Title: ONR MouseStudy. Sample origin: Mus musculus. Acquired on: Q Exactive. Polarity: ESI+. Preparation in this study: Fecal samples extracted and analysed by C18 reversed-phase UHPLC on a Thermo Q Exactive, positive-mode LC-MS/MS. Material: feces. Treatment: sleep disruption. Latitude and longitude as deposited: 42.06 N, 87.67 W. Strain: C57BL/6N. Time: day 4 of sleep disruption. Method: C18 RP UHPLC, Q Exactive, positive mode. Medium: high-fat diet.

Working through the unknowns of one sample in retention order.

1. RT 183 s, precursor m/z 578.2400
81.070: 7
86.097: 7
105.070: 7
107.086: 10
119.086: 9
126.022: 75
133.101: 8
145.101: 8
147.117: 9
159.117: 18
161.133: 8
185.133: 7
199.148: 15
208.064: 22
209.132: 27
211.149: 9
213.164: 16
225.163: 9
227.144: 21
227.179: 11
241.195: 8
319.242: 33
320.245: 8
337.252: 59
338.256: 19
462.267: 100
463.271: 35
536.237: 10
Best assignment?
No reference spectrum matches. Candidate ion formulas, none certain: C29H40NO9S+ (score 0.14, explains 97%). Small ions: 161.133 C12H17+, 159.117 C12H15+, 147.117 C11H15+, 145.101 C11H13+, 133.101 C10H13+, 119.086 C9H11+, 107.086 C8H11+, 105.070 C8H9+, 86.097 C5H12N+, 81.070 C6H9+.

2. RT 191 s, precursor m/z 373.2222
67.055: 25 = C5H7+
69.070: 20 = C5H9+
71.050: 22 = C4H7O+
79.055: 34 = C6H7+
81.070: 48 = C6H9+
83.049: 23 = C5H7O+
83.086: 19 = C6H11+
93.070: 50 = C7H9+
95.086: 42 = C7H11+
97.101: 10 = C7H13+
105.070: 31 = C8H9+
107.086: 100 = C8H11+
109.101: 11 = C8H13+
119.086: 23 = C9H11+
121.101: 66 = C9H13+
123.081: 29 = C8H11O+
125.096: 26 = C8H13O+
126.091: 32
131.086: 28 = C10H11+
137.096: 29 = C9H13O+
139.112: 29 = C9H15O+
149.096: 72 = C10H13O+
159.117: 21 = C12H15+
167.106: 89 = C10H15O2+
185.117: 30 = C10H17O3+ (C9H16O4 lost)
189.112: 20 = C9H17O4+ (C10H16O3 lost)
355.211: 33 = C19H31O6+ (H2O lost)
355.262: 49
What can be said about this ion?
Likely formula C19H32O7 ([M+H]+, ion C19H33O7+). (p = 0.88)

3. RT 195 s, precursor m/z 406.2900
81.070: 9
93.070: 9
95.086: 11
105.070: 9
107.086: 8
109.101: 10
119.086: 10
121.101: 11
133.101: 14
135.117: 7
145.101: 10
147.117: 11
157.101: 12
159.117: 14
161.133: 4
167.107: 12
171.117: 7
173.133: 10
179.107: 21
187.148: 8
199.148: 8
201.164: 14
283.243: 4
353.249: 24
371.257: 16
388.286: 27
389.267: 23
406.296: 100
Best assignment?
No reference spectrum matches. Formula: undetermined. Small ions: 173.133 C13H17+, 171.117 C13H15+, 161.133 C12H17+, 159.117 C12H15+, 157.101 C12H13+, 147.117 C11H15+, 145.101 C11H13+, 135.117 C10H15+, 133.101 C10H13+, 121.101 C9H13+, 119.086 C9H11+, 109.101 C8H13+, 107.086 C8H11+, 105.070 C8H9+, 95.086 C7H11+, 93.070 C7H9+, 81.070 C6H9+.

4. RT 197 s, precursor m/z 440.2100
81.070: 8 = C6H9+
95.085: 12 = C7H11+
105.070: 8 = C8H9+
107.086: 12 = C8H11+
109.101: 5 = C8H13+
119.086: 9 = C9H11+
121.101: 11 = C9H13+
133.101: 5 = C10H13+
145.101: 10 = C11H13+
157.101: 8 = C12H13+
159.117: 13 = C12H15+
161.133: 9 = C12H17+
173.132: 17 = C13H17+
177.054: 16 = C10H9O3+
187.148: 5 = C14H19+
195.118: 5 = C15H15+
199.148: 9 = C15H19+
241.195: 14 = C18H25+ (C4H9NO6S lost)
251.180: 43 = C19H23+ (C3H11NO6S lost)
252.184: 5
269.190: 100 = C19H25O+ (C3H9NO5S lost)
270.194: 22
297.185: 22 = C20H25O2+ (C2H9NO4S lost)
315.195: 41 = C20H27O3+ (C2H7NO3S lost)
316.198: 12
351.232: 10
369.242: 15
440.210: 11 = precursor
Which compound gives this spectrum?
Ion formula probably C22H34NO6S+. Likely class: Prenol lipids. A better scan would help confirm this. (p = 0.73)

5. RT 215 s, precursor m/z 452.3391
69.070: 33 = C5H9+
81.070: 53 = C6H9+
93.070: 36 = C7H9+
95.086: 63 = C7H11+
105.070: 21 = C8H9+
107.086: 47 = C8H11+
109.101: 46 = C8H13+
110.071: 84
119.086: 47 = C9H11+
121.101: 33 = C9H13+
131.086: 20 = C10H11+
133.101: 63 = C10H13+
135.117: 18 = C10H15+
145.101: 44 = C11H13+
147.117: 37 = C11H15+
156.077: 54
159.118: 47 = C12H15+
161.133: 17 = C12H17+
173.132: 27 = C13H17+
199.148: 17 = C15H19+
213.165: 40 = C16H21+
247.169: 32 = C16H23O2+
259.171: 35
261.186: 21 = C17H25O2+ (C9H21NO3 lost)
355.264: 100 = C24H35O2+ (C2H11NO3 lost)
371.258: 92 = C24H35O3+ (C2H11NO2 lost)
373.274: 19 = C24H37O3+ (C2H9NO2 lost)
406.306: 39 = C25H42O4+•
Identity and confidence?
Ion formula probably C26H46NO5+. Likely class: Steroids and steroid derivatives. (p = 0.74)

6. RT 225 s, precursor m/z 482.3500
81.070: 8 = C6H9+
93.070: 8 = C7H9+
95.086: 10 = C7H11+
107.085: 11 = C8H11+
109.101: 8 = C8H13+
126.022: 55
133.101: 10 = C10H13+
135.117: 9 = C10H15+
145.101: 11 = C11H13+
147.117: 12 = C11H15+
149.133: 11 = C11H17+
159.117: 12 = C12H15+
161.133: 15 = C12H17+
173.133: 10 = C13H17+
175.148: 9 = C13H19+
201.163: 16 = C15H21+
208.064: 14
215.180: 10 = C16H23+
305.244: 8
339.269: 15 = C24H35O+ (C3H13NO5 lost)
393.278: 15 = C27H37O2+ (H11NO4 lost)
411.289: 23 = C27H39O3+ (H9NO3 lost)
412.294: 10
429.300: 100 = C27H41O4+ (2 H2O + NH3 lost)
430.304: 34
464.283: 36
465.289: 16
482.348: 16 = precursor
What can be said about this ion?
Ion formula probably C27H48NO6+. Likely class: Steroids and steroid derivatives. (p = 0.65)

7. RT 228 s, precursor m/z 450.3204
81.070: 28 = C6H9+
85.065: 16 = C5H9O+
93.070: 22 = C7H9+
95.086: 31 = C7H11+
97.065: 14 = C6H9O+
105.070: 21 = C8H9+
107.086: 49 = C8H11+
109.101: 19 = C8H13+
114.081: 13
119.086: 28 = C9H11+
121.101: 20 = C9H13+
133.101: 27 = C10H13+
145.101: 32 = C11H13+
147.117: 25 = C11H15+
157.086: 24 = C8H13O3+
157.100: 15 = C12H13+
159.117: 29 = C12H15+
161.133: 17 = C12H17+
173.132: 20 = C13H17+
185.133: 18 = C14H17+
201.164: 14 = C15H21+
213.163: 16 = C16H21+
255.209: 19
271.206: 51 = C19H27O+ (C7H17NO4 lost)
298.922: 15
395.298: 16
413.307: 100
414.309: 22
What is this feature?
Likely formula C26H40O5 ([M+NH4]+, ion C26H44NO5+). (p = 0.82).
Chance of each structure for C26H40O5 [M+NH4]+: 6% CC(=O)OC1CCC2(C)C(C1)C(OC(C)=O)CC1C3CCC(C(C)C=O)C3(C)CCC12 | 4% CC(=O)OCC(C)(O)C1CCC2C3CC=C4CC(OC(C)=O)CCC4(C)C3CCC21C | 90% not listed

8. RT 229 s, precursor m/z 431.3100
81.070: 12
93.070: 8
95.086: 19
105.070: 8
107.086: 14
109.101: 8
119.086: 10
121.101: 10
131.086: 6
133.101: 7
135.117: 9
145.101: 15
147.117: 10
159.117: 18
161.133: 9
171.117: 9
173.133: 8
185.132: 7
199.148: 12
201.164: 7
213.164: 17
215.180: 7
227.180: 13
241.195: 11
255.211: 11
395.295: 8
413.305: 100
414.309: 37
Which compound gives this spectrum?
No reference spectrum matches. Formula: undetermined. Small ions: 173.133 C13H17+, 171.117 C13H15+, 161.133 C12H17+, 159.117 C12H15+, 147.117 C11H15+, 145.101 C11H13+, 135.117 C10H15+, 133.101 C10H13+, 131.086 C10H11+, 121.101 C9H13+, 119.086 C9H11+, 109.101 C8H13+, 107.086 C8H11+, 105.070 C8H9+, 95.086 C7H11+, 93.070 C7H9+, 81.070 C6H9+.

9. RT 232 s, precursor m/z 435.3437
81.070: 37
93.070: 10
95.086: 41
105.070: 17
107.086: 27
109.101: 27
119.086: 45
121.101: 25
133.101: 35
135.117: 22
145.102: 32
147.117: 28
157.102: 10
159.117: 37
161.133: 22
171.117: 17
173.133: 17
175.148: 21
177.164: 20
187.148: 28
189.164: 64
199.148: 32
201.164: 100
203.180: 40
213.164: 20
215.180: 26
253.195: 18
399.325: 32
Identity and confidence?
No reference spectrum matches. Candidate ion formulas, none certain: C25H48NaO4+ (score 0.10, explains 100%). Small ions: 173.133 C13H17+, 171.117 C13H15+, 161.133 C12H17+, 159.117 C12H15+, 157.102 C12H13+, 147.117 C11H15+, 145.102 C11H13+, 135.117 C10H15+, 133.101 C10H13+, 121.101 C9H13+, 119.086 C9H11+, 109.101 C8H13+, 107.086 C8H11+, 105.070 C8H9+, 95.086 C7H11+, 93.070 C7H9+, 81.070 C6H9+.

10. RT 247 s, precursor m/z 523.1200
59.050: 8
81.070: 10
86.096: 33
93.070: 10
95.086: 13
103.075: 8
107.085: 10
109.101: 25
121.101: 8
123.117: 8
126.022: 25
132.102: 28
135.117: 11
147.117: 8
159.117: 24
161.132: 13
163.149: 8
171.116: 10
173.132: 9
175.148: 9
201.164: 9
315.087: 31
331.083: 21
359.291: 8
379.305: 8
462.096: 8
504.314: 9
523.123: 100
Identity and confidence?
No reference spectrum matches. Candidate ion formulas, none certain: C22H23N2O13+ (score 0.47, explains 88%). Small ions: 171.116 C13H15+, 161.132 C12H17+, 159.117 C12H15+, 147.117 C11H15+, 135.117 C10H15+, 123.117 C9H15+, 121.101 C9H13+, 109.101 C8H13+, 107.085 C8H11+, 103.075 C5H11O2+, 95.086 C7H11+, 93.070 C7H9+, 86.096 C5H12N+, 81.070 C6H9+, 59.050 C3H7O+. Possible markers: 86.096 (leucine or isoleucine immonium).

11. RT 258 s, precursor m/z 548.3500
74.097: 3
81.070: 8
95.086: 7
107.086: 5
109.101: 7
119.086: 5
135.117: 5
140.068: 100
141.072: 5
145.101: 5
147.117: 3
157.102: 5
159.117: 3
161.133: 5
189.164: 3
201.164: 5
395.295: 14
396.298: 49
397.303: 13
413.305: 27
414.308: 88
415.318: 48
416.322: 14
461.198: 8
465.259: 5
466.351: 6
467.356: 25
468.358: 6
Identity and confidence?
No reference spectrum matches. Formula: undetermined. Small ions: 135.117 C10H15+, 119.086 C9H11+, 109.101 C8H13+, 95.086 C7H11+, 81.070 C6H9+.

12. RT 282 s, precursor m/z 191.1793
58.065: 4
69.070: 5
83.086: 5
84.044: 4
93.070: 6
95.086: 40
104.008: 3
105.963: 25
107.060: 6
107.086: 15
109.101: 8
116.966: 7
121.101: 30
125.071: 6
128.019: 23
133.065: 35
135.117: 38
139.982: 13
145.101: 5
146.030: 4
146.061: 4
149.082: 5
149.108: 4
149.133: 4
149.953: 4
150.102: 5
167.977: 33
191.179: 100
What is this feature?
Composition C14H23+; not identified further.

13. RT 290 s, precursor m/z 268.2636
55.055: 5 = C4H7+
56.050: 4 = C3H6N+
56.965: 4
57.071: 5 = C4H9+
67.055: 7 = C5H7+
69.070: 15 = C5H9+ (C12H25NO lost)
80.948: 6
81.070: 14 = C6H9+ (C11H25NO lost)
83.086: 12 = C6H11+ (C11H23NO lost)
93.070: 5 = C7H9+ (C10H25NO lost)
95.086: 16 = C7H11+ (C10H23NO lost)
107.086: 18 = C8H11+ (C9H23NO lost)
109.101: 6 = C8H13+ (C9H21NO lost)
119.086: 5 = C9H11+ (C8H23NO lost)
121.101: 6 = C9H13+ (C8H21NO lost)
135.080: 24
135.117: 5 = C10H15+ (C7H19NO lost)
136.062: 5
160.047: 6
169.051: 24
189.044: 5
224.125: 11
227.083: 7
236.088: 5
238.253: 7 = C16H32N+ (CH2O lost)
241.195: 5
250.251: 8
268.263: 100 = precursor
Identity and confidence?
Composition C17H34NO+; not identified further. (p = 0.98)

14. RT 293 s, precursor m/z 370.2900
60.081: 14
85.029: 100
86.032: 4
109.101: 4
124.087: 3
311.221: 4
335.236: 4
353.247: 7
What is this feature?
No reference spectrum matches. Formula: undetermined. Small ions: 85.029 C4H5O2+, 60.081 C3H10N+. Possible markers: 85.029 (the acylcarnitine marker).

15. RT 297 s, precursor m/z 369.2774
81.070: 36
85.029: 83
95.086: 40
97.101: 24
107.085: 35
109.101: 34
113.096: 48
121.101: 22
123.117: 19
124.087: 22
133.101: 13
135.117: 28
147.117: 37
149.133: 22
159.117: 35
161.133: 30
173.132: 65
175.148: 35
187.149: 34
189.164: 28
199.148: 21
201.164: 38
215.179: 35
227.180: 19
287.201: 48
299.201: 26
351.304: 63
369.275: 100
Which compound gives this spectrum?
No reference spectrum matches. Formula: undetermined. Small ions: 173.132 C13H17+, 161.133 C12H17+, 159.117 C12H15+, 149.133 C11H17+, 147.117 C11H15+, 135.117 C10H15+, 133.101 C10H13+, 123.117 C9H15+, 121.101 C9H13+, 113.096 C7H13O+, 109.101 C8H13+, 107.085 C8H11+, 97.101 C7H13+, 95.086 C7H11+, 85.029 C4H5O2+, 81.070 C6H9+.
